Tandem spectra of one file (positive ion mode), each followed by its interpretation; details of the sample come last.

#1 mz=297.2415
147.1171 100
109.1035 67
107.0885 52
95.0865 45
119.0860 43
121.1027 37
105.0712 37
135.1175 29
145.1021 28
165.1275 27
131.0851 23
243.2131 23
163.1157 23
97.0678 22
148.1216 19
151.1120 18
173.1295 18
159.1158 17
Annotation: Ion formula C18H33O3+; adduct and structure open. A better scan would help confirm this. tR 6.5 min.

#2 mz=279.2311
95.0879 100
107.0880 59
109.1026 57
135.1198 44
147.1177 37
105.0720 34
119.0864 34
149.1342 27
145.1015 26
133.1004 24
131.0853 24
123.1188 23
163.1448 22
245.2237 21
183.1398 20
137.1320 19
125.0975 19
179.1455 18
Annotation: Ion formula C18H31O2+; adduct and structure open. A better scan would help confirm this. Some main peaks are unassigned, so the spectrum may be mixed. tR 6.5 min.

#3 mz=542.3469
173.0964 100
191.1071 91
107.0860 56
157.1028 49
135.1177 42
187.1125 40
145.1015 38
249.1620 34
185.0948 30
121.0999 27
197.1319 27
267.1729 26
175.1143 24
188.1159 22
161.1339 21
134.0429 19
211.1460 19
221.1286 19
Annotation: Ion formula probably C32H48NO6+. A better scan would help confirm this. tR 6.6 min.

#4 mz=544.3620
157.1015 100 C12H13+
173.0965 98 C12H13O+
175.1115 89 C12H15O+
187.1113 55 C13H15O+
107.0865 38 C8H11+
145.1020 31 C11H13+
134.0448 28 C4H8NO4+
191.1078 23 C12H15O2+
377.3182 23
174.1001 20
133.1025 20
155.0865 19 C12H11+
161.0967 18 C11H13O+
269.1915 18 C19H25O+
159.1181 17
121.1018 17 C9H13+
135.1167 16 C10H15+
158.1055 16
Annotation: Ion formula probably C32H50NO6+. Estimated probability 0.59. tR 6.7 min.

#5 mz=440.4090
340.3214 100 C21H42NO2+ (C6H12O lost)
283.2621 85 C18H35O2+ (C9H19NO lost)
440.4081 34 C27H54NO3+ (precursor)
341.3241 25
300.2895 21 C18H38NO2+ (C9H16O lost)
284.2688 19
102.0926 9
123.1173 8 C9H15+
184.1706 6 C11H22NO+
161.1011 3
231.1046 3
107.0834 3
215.1804 3
384.3401 3
184.1175 3
131.0861 3
438.5042 3
239.2457 3
Annotation: C27H54NO3+; most likely C27H53NO3 as [M+H]+. No structure assigned. Estimated probability 0.89. tR 6.7 min.
Chance of each structure for C27H53NO3 [M+H]+: CCCCCCCCCCCCCCCC(=O)OCCN1C(C)(C)CC(O)CC1(C)C (in silico) (0.20) | other (0.80)

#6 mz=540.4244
340.3198 100 C21H42NO2+
283.2629 52 C18H35O2+
341.3243 23
123.1176 16 C9H15+
102.0929 15
540.4238 13 C31H58NO6+ (precursor)
284.2637 8
537.6134 8
366.3374 7 C23H44NO2+ (C8H14O4 lost)
124.1222 3
342.3257 2
300.2869 2
367.3345 2
538.6240 2
Annotation: C31H58NO6+; most likely C31H57NO6 as [M+H]+. No structure assigned. Likely class: Fatty Acyls. Estimated probability 0.81. tR 6.8 min.
Chance of each structure for C31H57NO6 [M+H]+: CCCCCCCCCCCCCCCC(=O)OCCN1C(C)(C)CC(OC(=O)CCC(=O)O)CC1(C)C (in silico) (0.23) | other (0.77)

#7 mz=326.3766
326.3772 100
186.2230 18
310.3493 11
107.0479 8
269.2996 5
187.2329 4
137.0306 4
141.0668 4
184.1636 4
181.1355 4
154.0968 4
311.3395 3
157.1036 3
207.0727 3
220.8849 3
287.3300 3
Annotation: [M]+ of C22H48N; a weak lead is Didecyl-dimethylammonium, CCCCCCCCCC[N+](C)(C)CCCCCCCCCC or something close to it. tR 6.8 min.

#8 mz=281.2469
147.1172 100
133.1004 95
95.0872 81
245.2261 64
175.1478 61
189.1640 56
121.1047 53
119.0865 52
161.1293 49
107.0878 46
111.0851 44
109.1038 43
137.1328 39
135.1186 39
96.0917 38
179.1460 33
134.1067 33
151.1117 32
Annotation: Ion formula C18H33O2+; adduct and structure open. A better scan would help confirm this. Some main peaks are unassigned, so the spectrum may be mixed. tR 6.8 min.

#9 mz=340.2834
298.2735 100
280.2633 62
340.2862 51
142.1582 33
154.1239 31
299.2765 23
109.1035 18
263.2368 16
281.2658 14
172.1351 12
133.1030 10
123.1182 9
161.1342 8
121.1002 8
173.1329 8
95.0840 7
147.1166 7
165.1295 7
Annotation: Precursor loses C2H2O to 298.2735, C2H4O2 to 280.2633. tR 6.8 min.

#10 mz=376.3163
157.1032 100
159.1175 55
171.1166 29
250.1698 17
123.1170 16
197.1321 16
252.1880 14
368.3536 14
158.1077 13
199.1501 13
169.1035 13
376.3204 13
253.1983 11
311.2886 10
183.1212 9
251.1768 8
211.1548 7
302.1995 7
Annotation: By mass alone: 171.1166 C13H15+, 159.1175 C12H15+, 123.1170 C9H15+. tR 6.9 min.

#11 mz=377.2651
157.1015 100 C12H13+
159.1170 43 C12H15+
158.1057 13
252.1840 13
251.1790 12
211.1488 11
149.1359 11
253.1937 11
209.1331 11
142.0816 10
171.1144 9
237.1621 8
107.0875 8
235.1462 8
195.1187 8
121.1028 8
155.0866 7 C12H11+
377.2669 7 C21H38NaO4+ (precursor)
Annotation: Probably MG 18:2, C21H38O4, as [M+Na]+. Another ion of the same compound would help confirm this. Estimated probability 0.89. tR 6.9 min.

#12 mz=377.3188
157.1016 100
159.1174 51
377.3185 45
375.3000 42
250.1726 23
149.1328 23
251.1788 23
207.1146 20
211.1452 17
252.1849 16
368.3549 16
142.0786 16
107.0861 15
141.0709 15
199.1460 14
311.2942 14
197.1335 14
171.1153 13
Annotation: By mass alone: 159.1174 C12H15+, 157.1016 C12H13+, 149.1328 C11H17+, 141.0709 C11H9+, 107.0861 C8H11+. tR 7.0 min.

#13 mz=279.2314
109.1020 100 C8H13+ (C10H18O2 lost)
95.0872 75
123.1207 42
133.1009 23 C10H13+ (C8H18O2 lost)
119.0861 22 C9H11+ (C9H20O2 lost)
105.0710 21 C8H9+ (C10H22O2 lost)
149.1330 20 C11H17+ (C7H14O2 lost)
107.0855 16 C8H11+ (C10H20O2 lost)
137.1319 16 C10H17+ (C8H14O2 lost)
121.1043 16
209.1509 13
135.1194 13
96.0901 10
131.0857 10 C10H11+ (C8H20O2 lost)
243.2145 8
110.1030 8
219.2090 8
163.1472 8
Annotation: Ion formula C18H31O2+; adduct and structure open. A better scan would help confirm this. Estimated probability 0.98. tR 7.0 min.

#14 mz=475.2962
251.0468 100 C12H12O4P+
307.1089 94 C16H20O4P+ (C12H24 lost)
363.1709 58 C20H28O4P+ (C8H16 lost)
308.1116 16
252.0499 16
364.1750 10
147.1184 3
309.1113 2
175.0155 2
Annotation: C28H44O4P+; most likely C28H43O4P as [M+H]+. No structure assigned. Estimated probability 0.90. tR 7.1 min.
Chance of each structure for C28H43O4P [M+H]+: bis(2,4-ditert-butylphenyl) hydrogen phosphate, CC(C)(C)c1ccc(OP(=O)(O)Oc2ccc(C(C)(C)C)cc2C(C)(C)C)c(C(C)(C)C)c1 (0.30) | bis(2,6-ditert-butylphenyl) hydrogen phosphate, CC(C)(C)c1cccc(C(C)(C)C)c1OP(=O)(O)Oc1c(C(C)(C)C)cccc1C(C)(C)C (0.07) | CC(C)(C)CC(C)(C)c1ccc(OP(=O)(O)Oc2ccc(C(C)(C)CC(C)(C)C)cc2)cc1 (0.04) | bis(3,5-ditert-butylphenyl) hydrogen phosphate, CC(C)(C)c1cc(OP(=O)(O)Oc2cc(C(C)(C)C)cc(C(C)(C)C)c2)cc(C(C)(C)C)c1 (0.03) | other (0.56)

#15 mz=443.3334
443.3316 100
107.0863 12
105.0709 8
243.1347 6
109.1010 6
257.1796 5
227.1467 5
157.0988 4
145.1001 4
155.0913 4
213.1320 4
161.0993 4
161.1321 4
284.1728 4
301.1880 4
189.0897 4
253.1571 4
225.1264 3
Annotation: By mass alone: 161.1321 C12H17+, 109.1010 C8H13+, 107.0863 C8H11+, 105.0709 C8H9+. tR 7.1 min.

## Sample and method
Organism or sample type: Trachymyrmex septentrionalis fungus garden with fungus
Mass spectrometer: maXis
Run details: method: C18 reverse phase, ESI positive, maXis Q-TOF; strain: JKS1884; material: fungus garden; extract: dichloromethane-methanol 2:1
Project: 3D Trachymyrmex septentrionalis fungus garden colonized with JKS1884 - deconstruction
